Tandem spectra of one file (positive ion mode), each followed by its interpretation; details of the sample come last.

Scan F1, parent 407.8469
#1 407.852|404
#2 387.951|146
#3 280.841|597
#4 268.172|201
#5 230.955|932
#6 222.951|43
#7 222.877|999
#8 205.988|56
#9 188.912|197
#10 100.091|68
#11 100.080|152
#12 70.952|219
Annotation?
Reads as inorganic or metal-containing ion. Estimated probability 0.65. It comes off at 2.8 min.

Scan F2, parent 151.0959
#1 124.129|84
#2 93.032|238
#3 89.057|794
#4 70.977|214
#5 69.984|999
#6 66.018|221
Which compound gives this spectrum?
Best ion formula, uncertain: C6H15O4+. Much of the strong signal is not assigned to this ion. It comes off at 2.6 min.

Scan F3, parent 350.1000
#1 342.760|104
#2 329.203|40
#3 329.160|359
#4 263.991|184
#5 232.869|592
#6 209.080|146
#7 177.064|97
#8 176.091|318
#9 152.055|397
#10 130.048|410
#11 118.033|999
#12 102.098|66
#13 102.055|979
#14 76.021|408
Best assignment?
Precursor loses C2H8NO4P to 209.080. It comes off at 2.9 min.

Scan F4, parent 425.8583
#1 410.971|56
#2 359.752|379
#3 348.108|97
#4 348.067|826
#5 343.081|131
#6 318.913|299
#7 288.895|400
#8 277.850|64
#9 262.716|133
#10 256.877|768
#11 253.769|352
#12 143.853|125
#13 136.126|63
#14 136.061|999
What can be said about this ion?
Reads as inorganic or metal-containing ion. Estimated probability 0.65. It comes off at 3.1 min.

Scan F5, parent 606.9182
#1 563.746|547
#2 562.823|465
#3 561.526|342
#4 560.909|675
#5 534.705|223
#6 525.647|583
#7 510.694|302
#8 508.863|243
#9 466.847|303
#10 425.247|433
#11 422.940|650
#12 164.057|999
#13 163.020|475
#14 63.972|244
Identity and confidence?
Reads as inorganic or metal-containing ion. Estimated probability 0.65. It comes off at 3.0 min.

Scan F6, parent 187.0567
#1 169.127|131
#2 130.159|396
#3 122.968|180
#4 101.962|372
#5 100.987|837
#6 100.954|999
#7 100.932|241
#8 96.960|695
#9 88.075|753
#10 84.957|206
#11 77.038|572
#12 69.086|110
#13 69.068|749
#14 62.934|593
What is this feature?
No confident match or formula. It comes off at 2.7 min.

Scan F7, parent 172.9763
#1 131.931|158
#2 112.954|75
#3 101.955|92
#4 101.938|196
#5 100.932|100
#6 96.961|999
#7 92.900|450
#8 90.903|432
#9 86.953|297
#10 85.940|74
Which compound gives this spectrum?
Reads as inorganic or metal-containing ion. Estimated probability 0.80. It comes off at 3.1 min.

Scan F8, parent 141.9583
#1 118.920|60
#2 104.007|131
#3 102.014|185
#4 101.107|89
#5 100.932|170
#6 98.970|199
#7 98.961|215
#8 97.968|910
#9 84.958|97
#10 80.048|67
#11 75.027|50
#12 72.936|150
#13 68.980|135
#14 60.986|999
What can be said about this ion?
Reads as inorganic or metal-containing ion. Estimated probability 0.80. It comes off at 3.1 min.

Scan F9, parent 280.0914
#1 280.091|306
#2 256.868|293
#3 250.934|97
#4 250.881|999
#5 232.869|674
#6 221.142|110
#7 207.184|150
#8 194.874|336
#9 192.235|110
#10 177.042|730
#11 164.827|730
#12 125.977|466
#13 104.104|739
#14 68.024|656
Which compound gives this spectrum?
Best ion formula, uncertain: C8H20NNaO6P+. This scan alone may not settle the call. Much of the strong signal is not assigned to this ion. It comes off at 3.0 min.

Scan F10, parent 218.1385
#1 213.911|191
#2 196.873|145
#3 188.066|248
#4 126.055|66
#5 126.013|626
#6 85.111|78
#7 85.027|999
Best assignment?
The ion is C10H20NO4+. Much of the strong signal is not assigned to this ion. It comes off at 2.6 min.

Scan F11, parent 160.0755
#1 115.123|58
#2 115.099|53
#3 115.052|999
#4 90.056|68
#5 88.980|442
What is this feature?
Best ion formula, uncertain: C10H10NO+. Much of the strong signal is not assigned to this ion. It comes off at 2.6 min.

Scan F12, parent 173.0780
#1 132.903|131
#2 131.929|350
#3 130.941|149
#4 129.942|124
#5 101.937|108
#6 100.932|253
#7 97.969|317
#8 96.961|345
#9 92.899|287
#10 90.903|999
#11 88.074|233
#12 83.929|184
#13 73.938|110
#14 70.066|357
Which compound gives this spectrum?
Reads as inorganic or metal-containing ion. Estimated probability 0.80. It comes off at 3.0 min.

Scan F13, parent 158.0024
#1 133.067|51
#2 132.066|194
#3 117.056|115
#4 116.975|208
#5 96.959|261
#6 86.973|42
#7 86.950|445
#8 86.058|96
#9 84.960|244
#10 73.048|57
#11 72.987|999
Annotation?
Reads as inorganic or metal-containing ion. This scan alone may not settle the call. Estimated probability 0.74. It comes off at 2.7 min.

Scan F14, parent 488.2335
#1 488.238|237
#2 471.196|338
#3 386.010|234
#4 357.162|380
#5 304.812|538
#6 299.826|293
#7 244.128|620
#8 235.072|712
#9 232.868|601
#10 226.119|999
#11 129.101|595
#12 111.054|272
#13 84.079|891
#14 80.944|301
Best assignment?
Best ion formula, uncertain: C20H34N5O9+. It comes off at 2.9 min.

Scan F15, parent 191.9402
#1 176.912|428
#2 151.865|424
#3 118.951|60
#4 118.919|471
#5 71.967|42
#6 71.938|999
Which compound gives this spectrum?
Reads as inorganic or metal-containing ion. Estimated probability 0.65. It comes off at 3.2 min.

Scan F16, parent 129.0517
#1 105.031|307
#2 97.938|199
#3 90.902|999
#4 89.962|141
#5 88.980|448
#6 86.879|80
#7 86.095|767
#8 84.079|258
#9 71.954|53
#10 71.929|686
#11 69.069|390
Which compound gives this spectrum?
Reads as inorganic or metal-containing ion. This scan alone may not settle the call. Estimated probability 0.66. It comes off at 2.6 min.

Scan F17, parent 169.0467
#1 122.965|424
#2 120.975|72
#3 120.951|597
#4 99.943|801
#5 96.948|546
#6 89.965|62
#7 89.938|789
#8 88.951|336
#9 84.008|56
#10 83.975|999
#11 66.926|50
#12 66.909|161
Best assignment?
Best ion formula, uncertain: C6H10NaO4+. This scan alone may not settle the call. Much of the strong signal is not assigned to this ion. It comes off at 2.8 min.

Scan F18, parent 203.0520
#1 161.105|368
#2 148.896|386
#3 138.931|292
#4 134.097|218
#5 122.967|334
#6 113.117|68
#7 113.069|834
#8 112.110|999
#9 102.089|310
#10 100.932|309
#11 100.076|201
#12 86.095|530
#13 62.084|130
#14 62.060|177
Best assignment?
Not annotated. It comes off at 3.1 min.

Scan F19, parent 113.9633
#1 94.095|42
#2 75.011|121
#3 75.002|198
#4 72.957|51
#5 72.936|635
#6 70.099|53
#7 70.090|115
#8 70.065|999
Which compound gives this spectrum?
Reads as inorganic or metal-containing ion. This scan alone may not settle the call. Estimated probability 0.73. It comes off at 2.9 min.

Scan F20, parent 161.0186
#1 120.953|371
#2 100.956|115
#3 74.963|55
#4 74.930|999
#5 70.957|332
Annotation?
Reads as inorganic or metal-containing ion. Estimated probability 0.65. It comes off at 2.9 min.

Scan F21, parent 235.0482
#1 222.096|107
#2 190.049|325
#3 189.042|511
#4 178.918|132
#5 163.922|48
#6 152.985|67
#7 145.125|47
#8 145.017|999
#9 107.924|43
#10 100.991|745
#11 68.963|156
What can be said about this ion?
Reads as calcium adduct ion (CaC7H15O6+). Estimated probability 0.66. It comes off at 2.7 min.

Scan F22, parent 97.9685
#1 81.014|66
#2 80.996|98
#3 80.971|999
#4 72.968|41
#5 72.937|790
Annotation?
Reads as inorganic or metal-containing ion. This scan alone may not settle the call. Estimated probability 0.78. It comes off at 2.6 min.

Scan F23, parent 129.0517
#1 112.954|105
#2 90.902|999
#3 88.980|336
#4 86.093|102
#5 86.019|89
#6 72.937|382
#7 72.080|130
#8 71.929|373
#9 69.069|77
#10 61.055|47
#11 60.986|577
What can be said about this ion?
Reads as inorganic or metal-containing ion. Estimated probability 0.80. It comes off at 3.1 min.

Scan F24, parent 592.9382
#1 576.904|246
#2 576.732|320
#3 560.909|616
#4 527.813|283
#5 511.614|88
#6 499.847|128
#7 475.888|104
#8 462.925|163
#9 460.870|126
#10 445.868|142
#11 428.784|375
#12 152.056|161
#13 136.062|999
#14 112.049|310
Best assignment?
Reads as inorganic or metal-containing ion. Estimated probability 0.65. It comes off at 2.7 min.

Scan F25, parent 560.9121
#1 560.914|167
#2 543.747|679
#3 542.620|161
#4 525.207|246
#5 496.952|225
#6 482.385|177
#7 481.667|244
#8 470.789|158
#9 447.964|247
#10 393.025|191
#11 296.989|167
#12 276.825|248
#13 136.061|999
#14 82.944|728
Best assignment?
Reads as inorganic or metal-containing ion. Estimated probability 0.65. It comes off at 3.0 min.

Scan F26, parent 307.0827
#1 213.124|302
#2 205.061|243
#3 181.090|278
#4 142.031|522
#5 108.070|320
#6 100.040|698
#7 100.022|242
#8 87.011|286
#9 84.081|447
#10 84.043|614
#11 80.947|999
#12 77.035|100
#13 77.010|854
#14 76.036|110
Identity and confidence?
No confident match or formula. It comes off at 2.7 min.

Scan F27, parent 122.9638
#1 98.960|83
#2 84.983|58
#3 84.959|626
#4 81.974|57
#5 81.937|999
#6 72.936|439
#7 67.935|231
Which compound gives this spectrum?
Reads as inorganic or metal-containing ion. Estimated probability 0.80. It comes off at 2.9 min.

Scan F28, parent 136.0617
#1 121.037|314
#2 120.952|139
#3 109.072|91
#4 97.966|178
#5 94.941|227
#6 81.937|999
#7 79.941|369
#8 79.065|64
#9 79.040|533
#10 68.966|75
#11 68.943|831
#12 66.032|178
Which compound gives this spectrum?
Best ion formula, uncertain: C5H6N5+. Much of the strong signal is not assigned to this ion. It comes off at 3.1 min.

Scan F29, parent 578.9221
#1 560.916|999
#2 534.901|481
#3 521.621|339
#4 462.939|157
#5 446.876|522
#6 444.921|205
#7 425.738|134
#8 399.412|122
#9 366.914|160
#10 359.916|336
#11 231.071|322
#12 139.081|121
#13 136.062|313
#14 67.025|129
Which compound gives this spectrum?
Reads as inorganic or metal-containing ion. Estimated probability 0.65. It comes off at 2.9 min.

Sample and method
Organism or sample type: Homo sapiens
Mass spectrometer: 6540 Q-TOF LC/MS
Treatment: IL-12/IL-18 plus anti-CD3/CD28
Time: 16 h
Material: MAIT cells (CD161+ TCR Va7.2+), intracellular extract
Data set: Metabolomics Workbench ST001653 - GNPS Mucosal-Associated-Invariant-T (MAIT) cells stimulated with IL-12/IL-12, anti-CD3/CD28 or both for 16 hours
